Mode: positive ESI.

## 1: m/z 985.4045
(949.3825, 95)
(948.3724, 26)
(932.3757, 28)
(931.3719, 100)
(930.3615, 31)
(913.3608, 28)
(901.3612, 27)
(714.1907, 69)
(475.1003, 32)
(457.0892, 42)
Precursor loses 2 H2O to 949.3825, 3 H2O to 931.3719. Eluted at 5.5 min.

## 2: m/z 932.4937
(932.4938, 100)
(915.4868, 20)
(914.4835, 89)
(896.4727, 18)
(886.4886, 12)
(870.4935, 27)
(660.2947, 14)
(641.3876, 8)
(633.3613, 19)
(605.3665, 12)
Precursor loses H2O to 914.4835, 2 H2O to 896.4727, CH2O2 to 886.4886. Eluted at 5.8 min.

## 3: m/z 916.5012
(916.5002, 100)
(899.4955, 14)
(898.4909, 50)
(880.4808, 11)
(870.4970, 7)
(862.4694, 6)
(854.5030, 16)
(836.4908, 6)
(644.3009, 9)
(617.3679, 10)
Precursor loses H2O to 898.4909, 2 H2O to 880.4808, CH2O2 to 870.4970, 3 H2O to 862.4694. Eluted at 5.7 min.

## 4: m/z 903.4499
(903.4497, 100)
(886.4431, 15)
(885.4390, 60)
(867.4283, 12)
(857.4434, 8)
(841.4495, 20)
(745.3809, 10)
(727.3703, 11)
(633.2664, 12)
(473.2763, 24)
Precursor loses H2O to 885.4390, 2 H2O to 867.4283, CH2O2 to 857.4434. Eluted at 5.5 min.

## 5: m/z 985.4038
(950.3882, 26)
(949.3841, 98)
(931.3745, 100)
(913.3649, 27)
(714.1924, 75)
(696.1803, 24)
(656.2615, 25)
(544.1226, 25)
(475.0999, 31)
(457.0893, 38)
Precursor loses 2 H2O to 949.3841, 3 H2O to 931.3745. Eluted at 5.7 min.

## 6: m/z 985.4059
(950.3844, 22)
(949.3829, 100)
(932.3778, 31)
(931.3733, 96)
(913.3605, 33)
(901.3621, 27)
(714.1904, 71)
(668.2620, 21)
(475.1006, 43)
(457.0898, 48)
Precursor loses 2 H2O to 949.3829, 3 H2O to 931.3733. Eluted at 5.6 min.

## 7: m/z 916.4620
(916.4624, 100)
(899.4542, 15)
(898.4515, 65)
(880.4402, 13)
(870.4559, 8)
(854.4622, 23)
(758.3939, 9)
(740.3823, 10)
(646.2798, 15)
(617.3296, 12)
Precursor loses H2O to 898.4515, 2 H2O to 880.4402, CH2O2 to 870.4559. Eluted at 5.5 min.

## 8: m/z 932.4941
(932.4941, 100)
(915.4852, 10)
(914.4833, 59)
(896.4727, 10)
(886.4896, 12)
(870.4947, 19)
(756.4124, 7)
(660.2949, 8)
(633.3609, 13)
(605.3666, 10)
Precursor loses H2O to 914.4833, 2 H2O to 896.4727, CH2O2 to 886.4896. Eluted at 5.6 min.

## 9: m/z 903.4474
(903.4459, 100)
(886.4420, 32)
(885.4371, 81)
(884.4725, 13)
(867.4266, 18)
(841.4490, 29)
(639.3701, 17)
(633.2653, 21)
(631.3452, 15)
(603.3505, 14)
Precursor loses H2O to 885.4371, 2 H2O to 867.4266. Eluted at 5.6 min.

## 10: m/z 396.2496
(396.2498, 19) "C20H34N3O5+ precursor"
(379.2427, 5)
(378.2391, 47) "C20H32N3O4+ (H2O lost)"
(322.2492, 28) "C18H32N3O2+ (C2H2O3 lost)"
(214.0824, 100) "C8H12N3O4+"
(196.0718, 42) "C8H10N3O3+"
(186.0875, 18) "C7H12N3O3+"
(101.0710, 7) "C4H9N2O+"
Tentative composition C20H34N3O5+. (p = 0.83). Eluted at 5.8 min.

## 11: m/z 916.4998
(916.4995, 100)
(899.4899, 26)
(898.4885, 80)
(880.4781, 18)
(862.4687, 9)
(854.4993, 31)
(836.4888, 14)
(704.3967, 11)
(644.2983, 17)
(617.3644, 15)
Precursor loses H2O to 898.4885, 2 H2O to 880.4781, 3 H2O to 862.4687. Eluted at 5.8 min.

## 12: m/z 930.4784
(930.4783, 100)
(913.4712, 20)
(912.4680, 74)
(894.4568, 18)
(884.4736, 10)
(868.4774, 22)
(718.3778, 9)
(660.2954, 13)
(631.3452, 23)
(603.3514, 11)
Precursor loses H2O to 912.4680, 2 H2O to 894.4568, CH2O2 to 884.4736. Eluted at 5.5 min.

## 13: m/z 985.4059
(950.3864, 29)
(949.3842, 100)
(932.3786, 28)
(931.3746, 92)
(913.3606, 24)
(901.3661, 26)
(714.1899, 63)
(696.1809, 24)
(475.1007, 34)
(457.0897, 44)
Precursor loses 2 H2O to 949.3842, 3 H2O to 931.3746. Eluted at 5.5 min.

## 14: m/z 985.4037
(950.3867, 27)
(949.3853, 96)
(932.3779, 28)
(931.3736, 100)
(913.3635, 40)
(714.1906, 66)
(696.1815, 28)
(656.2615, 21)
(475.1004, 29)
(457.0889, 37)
Precursor loses 2 H2O to 949.3853, 3 H2O to 931.3736. Eluted at 5.6 min.

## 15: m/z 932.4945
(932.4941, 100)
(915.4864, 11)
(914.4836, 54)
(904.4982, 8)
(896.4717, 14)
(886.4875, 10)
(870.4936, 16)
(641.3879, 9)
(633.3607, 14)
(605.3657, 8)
Precursor loses H2O to 914.4836, CO to 904.4982, 2 H2O to 896.4717, CH2O2 to 886.4875. Eluted at 5.8 min.

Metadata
Sample origin: Pseudomonas sp. GV021
Acquired on: Q Exactive
Sample metadata: strain: Pseudomonas sp. GV021; medium: R2A; material: culture supernatant; method: C18 reverse phase, positive mode, Q Exactive; extract: methanol-water (1:1)
Project: Populus trees 153 microbial isolates
Accession: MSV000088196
